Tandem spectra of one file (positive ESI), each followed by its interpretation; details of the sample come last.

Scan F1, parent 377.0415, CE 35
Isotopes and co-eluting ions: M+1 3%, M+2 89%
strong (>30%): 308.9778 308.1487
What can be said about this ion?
Reads as inorganic or metal-containing ion. A better scan would help confirm this. (p = 0.78). tR 3217 s.

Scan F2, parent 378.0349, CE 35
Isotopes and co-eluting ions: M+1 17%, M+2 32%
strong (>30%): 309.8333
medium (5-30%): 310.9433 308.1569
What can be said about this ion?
Reads as inorganic or metal-containing ion. A better scan would help confirm this. (p = 0.78). tR 3218 s.

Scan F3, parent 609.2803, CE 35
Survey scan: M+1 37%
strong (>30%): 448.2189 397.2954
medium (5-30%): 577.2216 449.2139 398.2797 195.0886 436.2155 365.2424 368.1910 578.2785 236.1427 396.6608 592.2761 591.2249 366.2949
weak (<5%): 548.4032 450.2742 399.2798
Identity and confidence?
[M+H]+ of C33H40N2O9; best candidate, uncertain: Reserpine, COC(=O)C1C2CC3c4[nH]c5cc(OC)ccc5c4CCN3CC2CC(OC(=O)c2cc(OC)c(OC)c(OC)c2)C1OC. A better scan would help confirm this. (p = 0.52). tR 3222 s.
Peak assignments: m/z 236.1427 C17H18N+; m/z 365.2424 C20H33N2O4+; m/z 368.1910 C15H30NO9+; m/z 399.2798 C28H35N2+; m/z 436.2155 C26H30NO5+
Ranked candidates for C33H40N2O9 [M+H]+: Reserpine, COC(=O)C1C2CC3c4[nH]c5cc(OC)ccc5c4CCN3CC2CC(OC(=O)c2cc(OC)c(OC)c(OC)c2)C1OC, p=52%; Methoserpidine, COC(=O)C1C2CC3c4[nH]c5ccc(OC)cc5c4CCN3CC2CC(OC(=O)c2cc(OC)c(OC)c(OC)c2)C1OC, p=8%; not listed, p=40%

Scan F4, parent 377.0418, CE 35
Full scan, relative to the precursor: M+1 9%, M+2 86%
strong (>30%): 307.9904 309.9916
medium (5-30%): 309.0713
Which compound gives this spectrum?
Reads as inorganic or metal-containing ion. A better scan would help confirm this. (p = 0.78). tR 3224 s.

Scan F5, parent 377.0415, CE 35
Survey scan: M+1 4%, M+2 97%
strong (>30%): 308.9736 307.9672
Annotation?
Reads as inorganic or metal-containing ion. A better scan would help confirm this. (p = 0.78). tR 3226 s.

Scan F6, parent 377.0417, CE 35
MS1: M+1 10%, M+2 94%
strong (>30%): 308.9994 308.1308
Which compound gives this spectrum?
Reads as inorganic or metal-containing ion. A better scan would help confirm this. (p = 0.78). tR 3230 s.

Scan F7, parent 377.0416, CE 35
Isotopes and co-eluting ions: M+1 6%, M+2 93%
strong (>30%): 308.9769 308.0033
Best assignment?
Reads as inorganic or metal-containing ion. A better scan would help confirm this. (p = 0.78). tR 3232 s.

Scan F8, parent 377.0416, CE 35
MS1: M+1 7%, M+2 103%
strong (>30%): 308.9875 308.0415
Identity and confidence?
Reads as inorganic or metal-containing ion. A better scan would help confirm this. (p = 0.78). tR 3236 s.

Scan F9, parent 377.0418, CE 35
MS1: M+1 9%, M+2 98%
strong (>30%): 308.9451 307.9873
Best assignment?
Reads as inorganic or metal-containing ion. A better scan would help confirm this. (p = 0.78). tR 3239 s.

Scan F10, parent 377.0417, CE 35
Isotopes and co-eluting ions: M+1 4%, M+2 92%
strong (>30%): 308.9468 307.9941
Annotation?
Reads as inorganic or metal-containing ion. A better scan would help confirm this. (p = 0.78). tR 3241 s.

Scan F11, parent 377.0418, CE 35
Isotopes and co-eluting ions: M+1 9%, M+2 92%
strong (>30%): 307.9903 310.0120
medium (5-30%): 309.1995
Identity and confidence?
Reads as inorganic or metal-containing ion. A better scan would help confirm this. (p = 0.78). tR 3243 s.

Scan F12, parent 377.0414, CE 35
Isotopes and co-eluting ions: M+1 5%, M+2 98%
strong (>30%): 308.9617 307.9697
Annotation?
Reads as inorganic or metal-containing ion. A better scan would help confirm this. (p = 0.78). tR 3245 s.

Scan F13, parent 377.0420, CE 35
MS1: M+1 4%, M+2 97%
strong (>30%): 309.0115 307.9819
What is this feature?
Reads as inorganic or metal-containing ion. A better scan would help confirm this. (p = 0.78). tR 3247 s.

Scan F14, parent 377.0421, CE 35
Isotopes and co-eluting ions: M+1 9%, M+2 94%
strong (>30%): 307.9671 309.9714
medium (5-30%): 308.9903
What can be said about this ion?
Reads as inorganic or metal-containing ion. (p = 0.80). tR 3249 s.

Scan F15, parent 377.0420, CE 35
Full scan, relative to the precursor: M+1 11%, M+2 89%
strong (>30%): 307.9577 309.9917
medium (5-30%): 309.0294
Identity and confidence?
Reads as inorganic or metal-containing ion. A better scan would help confirm this. (p = 0.78). tR 3250 s.

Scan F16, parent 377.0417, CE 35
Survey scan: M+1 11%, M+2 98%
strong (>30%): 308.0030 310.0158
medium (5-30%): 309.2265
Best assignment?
Reads as inorganic or metal-containing ion. A better scan would help confirm this. (p = 0.78). tR 3252 s.

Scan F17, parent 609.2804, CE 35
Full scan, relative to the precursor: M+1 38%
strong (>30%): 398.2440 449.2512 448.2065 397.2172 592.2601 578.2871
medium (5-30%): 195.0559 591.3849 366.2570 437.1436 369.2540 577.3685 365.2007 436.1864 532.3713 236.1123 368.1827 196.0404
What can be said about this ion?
Ion formula probably C33H41N2O9+. A better scan would help confirm this. tR 3252 s.

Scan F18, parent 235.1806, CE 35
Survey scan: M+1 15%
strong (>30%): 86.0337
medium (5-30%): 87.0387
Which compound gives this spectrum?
Ion formula probably C14H23N2O+. Some main peaks are unassigned, so the spectrum may be mixed. tR 3253 s.

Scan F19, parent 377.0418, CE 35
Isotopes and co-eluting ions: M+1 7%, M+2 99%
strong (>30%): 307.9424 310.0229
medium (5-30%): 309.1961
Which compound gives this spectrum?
Reads as inorganic or metal-containing ion. A better scan would help confirm this. (p = 0.78). tR 3254 s.

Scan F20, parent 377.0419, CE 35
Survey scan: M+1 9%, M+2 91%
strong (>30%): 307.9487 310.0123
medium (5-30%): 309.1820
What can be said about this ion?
Reads as inorganic or metal-containing ion. A better scan would help confirm this. (p = 0.78). tR 3256 s.

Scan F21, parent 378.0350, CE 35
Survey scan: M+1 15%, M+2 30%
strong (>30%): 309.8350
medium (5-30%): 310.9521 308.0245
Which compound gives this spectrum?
Reads as inorganic or metal-containing ion. A better scan would help confirm this. (p = 0.78). tR 3257 s.

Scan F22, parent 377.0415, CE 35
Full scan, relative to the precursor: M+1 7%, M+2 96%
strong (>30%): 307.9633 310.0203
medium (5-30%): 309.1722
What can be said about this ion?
Reads as inorganic or metal-containing ion. A better scan would help confirm this. (p = 0.78). tR 3257 s.

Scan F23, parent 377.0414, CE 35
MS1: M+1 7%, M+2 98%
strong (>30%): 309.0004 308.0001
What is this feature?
Reads as inorganic or metal-containing ion. A better scan would help confirm this. (p = 0.78). tR 3259 s.

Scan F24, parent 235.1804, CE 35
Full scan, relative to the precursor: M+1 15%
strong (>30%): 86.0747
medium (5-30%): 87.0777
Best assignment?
Ion formula probably C14H23N2O+. A better scan would help confirm this. Some main peaks are unassigned, so the spectrum may be mixed. tR 3261 s.

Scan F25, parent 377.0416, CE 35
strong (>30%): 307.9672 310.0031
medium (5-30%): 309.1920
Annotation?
Reads as inorganic or metal-containing ion. A better scan would help confirm this. (p = 0.78). tR 3261 s.

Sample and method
Listed for the study as a whole: Jatropha curcas, blank sample
Acquired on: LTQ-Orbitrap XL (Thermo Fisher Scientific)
Sample metadata: dev stage: stage 1 (female flower-buds); organism: Jatropha curcas; isolate: KDRI2022_SE15_JC0001; tissue: fruit
Title: Comparison of fruit metabolites among developmental stages of Jatropha curcas
Repository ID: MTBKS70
